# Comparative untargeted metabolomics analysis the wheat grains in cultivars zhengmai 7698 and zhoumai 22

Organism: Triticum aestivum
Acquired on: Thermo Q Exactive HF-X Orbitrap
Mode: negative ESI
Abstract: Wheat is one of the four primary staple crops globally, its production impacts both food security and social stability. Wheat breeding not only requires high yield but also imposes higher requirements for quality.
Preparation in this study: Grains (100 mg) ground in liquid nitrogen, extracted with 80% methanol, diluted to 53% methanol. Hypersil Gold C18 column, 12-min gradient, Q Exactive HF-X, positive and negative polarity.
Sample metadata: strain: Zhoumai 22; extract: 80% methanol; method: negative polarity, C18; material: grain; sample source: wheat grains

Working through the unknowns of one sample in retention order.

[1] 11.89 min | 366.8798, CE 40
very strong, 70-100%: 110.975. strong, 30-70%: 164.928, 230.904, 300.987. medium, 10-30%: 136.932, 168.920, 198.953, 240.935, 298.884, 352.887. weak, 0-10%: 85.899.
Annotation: Likely inorganic or metal-containing ion. Estimated probability 0.80.

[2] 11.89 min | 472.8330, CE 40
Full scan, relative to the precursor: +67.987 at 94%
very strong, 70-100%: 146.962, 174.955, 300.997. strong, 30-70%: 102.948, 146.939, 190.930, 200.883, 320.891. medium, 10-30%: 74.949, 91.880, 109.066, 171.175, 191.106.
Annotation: Likely inorganic or metal-containing ion. Estimated probability 0.80.

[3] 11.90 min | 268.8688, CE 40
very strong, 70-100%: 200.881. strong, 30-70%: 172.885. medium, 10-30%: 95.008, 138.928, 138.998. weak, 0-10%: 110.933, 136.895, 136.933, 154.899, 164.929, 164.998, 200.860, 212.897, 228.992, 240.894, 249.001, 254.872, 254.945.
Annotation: Likely inorganic or metal-containing ion. Estimated probability 0.80. The spectrum may be mixed.

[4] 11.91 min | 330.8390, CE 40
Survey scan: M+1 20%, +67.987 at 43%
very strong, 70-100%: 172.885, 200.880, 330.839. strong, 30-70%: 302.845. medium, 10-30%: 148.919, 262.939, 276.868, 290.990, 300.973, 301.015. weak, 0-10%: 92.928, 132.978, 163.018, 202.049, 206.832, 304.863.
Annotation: Likely inorganic or metal-containing ion. Estimated probability 0.80.

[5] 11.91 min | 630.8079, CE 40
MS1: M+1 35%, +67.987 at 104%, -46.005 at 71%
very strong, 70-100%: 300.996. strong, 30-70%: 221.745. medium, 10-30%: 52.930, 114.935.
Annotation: Likely inorganic or metal-containing ion. Estimated probability 0.65.

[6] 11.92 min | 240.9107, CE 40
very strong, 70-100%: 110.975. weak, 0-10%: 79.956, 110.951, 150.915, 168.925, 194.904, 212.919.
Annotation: Likely inorganic or metal-containing ion. Estimated probability 0.80. The spectrum may be mixed.

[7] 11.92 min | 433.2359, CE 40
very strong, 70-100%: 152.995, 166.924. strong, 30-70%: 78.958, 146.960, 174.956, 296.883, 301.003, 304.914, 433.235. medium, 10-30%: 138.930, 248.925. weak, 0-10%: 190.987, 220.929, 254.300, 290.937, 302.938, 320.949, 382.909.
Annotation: Likely formula C21H39O7P ([M-H]-, ion C21H38O7P-). Some main peaks are unassigned, so the spectrum may be mixed. The spectrum may be mixed.

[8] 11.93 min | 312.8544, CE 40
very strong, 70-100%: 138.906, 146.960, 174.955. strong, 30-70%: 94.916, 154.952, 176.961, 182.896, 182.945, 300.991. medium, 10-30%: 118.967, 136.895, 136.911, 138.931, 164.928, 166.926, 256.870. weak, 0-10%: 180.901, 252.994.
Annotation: Likely inorganic or metal-containing ion. Estimated probability 0.80. The spectrum may be mixed.

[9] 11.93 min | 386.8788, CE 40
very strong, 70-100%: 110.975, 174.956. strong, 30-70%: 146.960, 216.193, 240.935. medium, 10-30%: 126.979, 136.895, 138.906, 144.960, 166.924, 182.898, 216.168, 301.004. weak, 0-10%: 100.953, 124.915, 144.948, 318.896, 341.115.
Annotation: Likely inorganic or metal-containing ion. Estimated probability 0.65. The spectrum may be mixed.

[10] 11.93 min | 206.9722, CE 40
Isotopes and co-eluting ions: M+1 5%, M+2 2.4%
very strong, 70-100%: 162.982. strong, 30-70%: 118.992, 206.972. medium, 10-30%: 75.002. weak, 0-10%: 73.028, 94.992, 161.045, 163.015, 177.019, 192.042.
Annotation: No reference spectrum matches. Formula: undetermined. Neutral losses: CO2 to 162.982.

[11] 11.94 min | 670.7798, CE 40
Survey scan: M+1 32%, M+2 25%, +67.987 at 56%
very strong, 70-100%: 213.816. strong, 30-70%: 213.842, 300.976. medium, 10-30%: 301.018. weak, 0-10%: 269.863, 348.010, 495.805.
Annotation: Likely inorganic or metal-containing ion. Estimated probability 0.65.

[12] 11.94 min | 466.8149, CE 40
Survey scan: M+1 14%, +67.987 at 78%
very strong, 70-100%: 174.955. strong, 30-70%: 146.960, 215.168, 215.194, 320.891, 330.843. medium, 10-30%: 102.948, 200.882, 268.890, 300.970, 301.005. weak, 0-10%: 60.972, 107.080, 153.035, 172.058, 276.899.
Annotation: Likely inorganic or metal-containing ion. Estimated probability 0.65.

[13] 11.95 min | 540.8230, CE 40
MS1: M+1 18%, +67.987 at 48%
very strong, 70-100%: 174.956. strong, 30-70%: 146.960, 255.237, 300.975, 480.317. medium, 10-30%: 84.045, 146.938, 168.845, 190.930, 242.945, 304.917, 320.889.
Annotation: Likely inorganic or metal-containing ion. Estimated probability 0.65.

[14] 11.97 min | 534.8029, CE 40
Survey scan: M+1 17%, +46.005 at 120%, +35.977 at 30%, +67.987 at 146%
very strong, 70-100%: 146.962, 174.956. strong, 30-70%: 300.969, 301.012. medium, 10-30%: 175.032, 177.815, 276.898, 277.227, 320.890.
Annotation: Likely inorganic or metal-containing ion. Estimated probability 0.80.

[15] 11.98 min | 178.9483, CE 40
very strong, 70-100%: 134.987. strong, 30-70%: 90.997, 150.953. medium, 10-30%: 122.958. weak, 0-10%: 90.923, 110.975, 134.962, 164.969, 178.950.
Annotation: Likely inorganic or metal-containing ion. Estimated probability 0.80. The spectrum may be mixed.

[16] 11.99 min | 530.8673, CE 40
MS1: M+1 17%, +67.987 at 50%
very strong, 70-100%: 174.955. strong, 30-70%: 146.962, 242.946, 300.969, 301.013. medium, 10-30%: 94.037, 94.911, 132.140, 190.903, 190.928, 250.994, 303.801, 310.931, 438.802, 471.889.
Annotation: Likely inorganic or metal-containing ion. Estimated probability 0.65.

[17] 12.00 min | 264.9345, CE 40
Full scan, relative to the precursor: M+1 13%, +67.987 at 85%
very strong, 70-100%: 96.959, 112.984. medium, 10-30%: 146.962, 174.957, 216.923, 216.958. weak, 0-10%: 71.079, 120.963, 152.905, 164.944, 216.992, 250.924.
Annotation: Likely inorganic or metal-containing ion. Estimated probability 0.80.
